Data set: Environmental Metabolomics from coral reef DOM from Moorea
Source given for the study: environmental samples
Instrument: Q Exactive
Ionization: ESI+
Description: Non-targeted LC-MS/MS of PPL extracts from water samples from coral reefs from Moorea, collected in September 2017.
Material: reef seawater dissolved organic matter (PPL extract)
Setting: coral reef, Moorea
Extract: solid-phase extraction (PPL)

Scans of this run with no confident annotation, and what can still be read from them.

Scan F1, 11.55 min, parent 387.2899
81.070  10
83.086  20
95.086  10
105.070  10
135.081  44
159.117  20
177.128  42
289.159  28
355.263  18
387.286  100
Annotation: Small ions: 159.117 C12H15+, 135.081 C9H11O+, 105.070 C8H9+, 95.086 C7H11+, 83.086 C6H11+, 81.070 C6H9+.

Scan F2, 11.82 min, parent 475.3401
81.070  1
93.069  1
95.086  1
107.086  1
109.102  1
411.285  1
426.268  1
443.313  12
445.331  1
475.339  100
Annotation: Small ions: 109.102 C8H13+, 107.086 C8H11+, 95.086 C7H11+, 93.069 C7H9+, 81.070 C6H9+.

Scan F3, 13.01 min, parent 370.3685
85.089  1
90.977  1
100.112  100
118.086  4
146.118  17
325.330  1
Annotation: Small ions: 146.118 C7H16NO2+, 100.112 C6H14N+.

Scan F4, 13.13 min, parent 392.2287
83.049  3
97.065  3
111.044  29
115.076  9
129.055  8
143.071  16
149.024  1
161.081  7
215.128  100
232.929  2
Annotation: Small ions: 161.081 C7H13O4+, 143.071 C7H11O3+, 129.055 C6H9O3+, 115.076 C6H11O2+, 111.044 C6H7O2+.
